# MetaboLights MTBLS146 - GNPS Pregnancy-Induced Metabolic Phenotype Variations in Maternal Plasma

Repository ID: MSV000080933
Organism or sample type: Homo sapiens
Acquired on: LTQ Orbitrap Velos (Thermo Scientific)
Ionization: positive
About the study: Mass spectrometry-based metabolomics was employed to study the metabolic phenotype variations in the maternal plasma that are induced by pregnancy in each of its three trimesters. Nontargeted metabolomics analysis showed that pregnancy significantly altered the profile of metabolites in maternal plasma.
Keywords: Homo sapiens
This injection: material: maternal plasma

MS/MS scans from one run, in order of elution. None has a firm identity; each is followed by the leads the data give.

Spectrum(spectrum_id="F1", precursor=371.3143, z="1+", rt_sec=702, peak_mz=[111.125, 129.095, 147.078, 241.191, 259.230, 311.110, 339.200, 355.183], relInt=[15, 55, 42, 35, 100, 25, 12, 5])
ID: Best ion formula, uncertain: C22H43O4+. A better scan would help confirm this. Some main peaks are unassigned, so the spectrum may be mixed.

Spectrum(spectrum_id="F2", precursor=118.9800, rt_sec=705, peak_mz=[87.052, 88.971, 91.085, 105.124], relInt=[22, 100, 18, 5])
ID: Likely inorganic or metal-containing ion. A better scan would help confirm this.

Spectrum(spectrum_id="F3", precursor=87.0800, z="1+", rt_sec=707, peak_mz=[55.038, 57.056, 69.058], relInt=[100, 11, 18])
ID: Best ion formula, uncertain: C5H11O+. A better scan would help confirm this. Some main peaks are unassigned, so the spectrum may be mixed.

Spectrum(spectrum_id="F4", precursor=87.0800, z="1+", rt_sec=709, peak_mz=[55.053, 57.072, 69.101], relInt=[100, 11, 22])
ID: C5H11O+; most likely C5H10O as [M+H]+. No structure assigned. Class: Organooxygen compounds. A better scan would help confirm this.
Peak assignments: 55.053 C4H7+ (CH4O lost)
Structure candidates for C5H10O [M+H]+, most likely first: Pentanal, CCCCC=O 6% | 2-Pentanone, CCCC(C)=O 5% | Isovaleraldehyde, CC(C)CC=O 4% | other 85%

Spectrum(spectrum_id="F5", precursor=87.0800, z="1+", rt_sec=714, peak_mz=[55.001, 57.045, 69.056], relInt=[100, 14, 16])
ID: Best ion formula, uncertain: C5H11O+. Some main peaks are unassigned, so the spectrum may be mixed.

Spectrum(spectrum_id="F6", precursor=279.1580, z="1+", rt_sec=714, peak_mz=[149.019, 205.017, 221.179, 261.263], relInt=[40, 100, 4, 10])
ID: Composition C16H23O4+; not identified further. A better scan would help confirm this. Some main peaks are unassigned, so the spectrum may be mixed.

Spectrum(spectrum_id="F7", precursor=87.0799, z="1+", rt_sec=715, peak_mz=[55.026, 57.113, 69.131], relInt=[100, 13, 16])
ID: Best ion formula, uncertain: C5H11O+. A better scan would help confirm this. Some main peaks are unassigned, so the spectrum may be mixed.

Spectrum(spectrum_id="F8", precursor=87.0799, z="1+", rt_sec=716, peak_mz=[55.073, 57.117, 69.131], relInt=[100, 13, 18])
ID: Composition C5H11O+; not identified further. A better scan would help confirm this. Some main peaks are unassigned, so the spectrum may be mixed.

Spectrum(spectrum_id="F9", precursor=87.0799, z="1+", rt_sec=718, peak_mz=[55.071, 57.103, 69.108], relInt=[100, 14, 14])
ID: Best ion formula, uncertain: C5H11O+. A better scan would help confirm this. Some main peaks are unassigned, so the spectrum may be mixed.

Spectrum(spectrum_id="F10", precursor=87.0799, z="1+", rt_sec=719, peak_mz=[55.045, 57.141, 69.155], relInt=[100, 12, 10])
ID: Best ion formula, uncertain: C5H11O+. Some main peaks are unassigned, so the spectrum may be mixed.

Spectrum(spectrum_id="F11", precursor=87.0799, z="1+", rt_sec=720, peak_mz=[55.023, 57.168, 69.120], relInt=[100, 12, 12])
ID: Best ion formula, uncertain: C5H11O+. A better scan would help confirm this. Some main peaks are unassigned, so the spectrum may be mixed.

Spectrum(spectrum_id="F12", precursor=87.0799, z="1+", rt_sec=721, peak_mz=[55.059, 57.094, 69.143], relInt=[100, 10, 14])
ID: Composition C5H11O+; not identified further. A better scan would help confirm this. Some main peaks are unassigned, so the spectrum may be mixed.

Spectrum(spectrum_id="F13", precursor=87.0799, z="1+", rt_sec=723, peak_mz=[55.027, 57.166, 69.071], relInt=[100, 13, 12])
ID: Best ion formula, uncertain: C5H11O+. Some main peaks are unassigned, so the spectrum may be mixed.

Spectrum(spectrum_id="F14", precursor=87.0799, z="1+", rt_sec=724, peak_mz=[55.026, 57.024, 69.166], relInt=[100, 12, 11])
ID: Best ion formula, uncertain: C5H11O+. A better scan would help confirm this. Some main peaks are unassigned, so the spectrum may be mixed.

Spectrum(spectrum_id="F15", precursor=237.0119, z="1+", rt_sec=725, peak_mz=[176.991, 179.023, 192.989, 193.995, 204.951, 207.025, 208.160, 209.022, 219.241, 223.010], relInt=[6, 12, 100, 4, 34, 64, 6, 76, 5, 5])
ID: Likely inorganic or metal-containing ion. A better scan would help confirm this.

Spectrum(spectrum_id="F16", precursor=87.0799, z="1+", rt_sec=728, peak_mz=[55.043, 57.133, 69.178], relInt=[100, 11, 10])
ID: Best ion formula, uncertain: C5H11O+. A better scan would help confirm this. Some main peaks are unassigned, so the spectrum may be mixed.
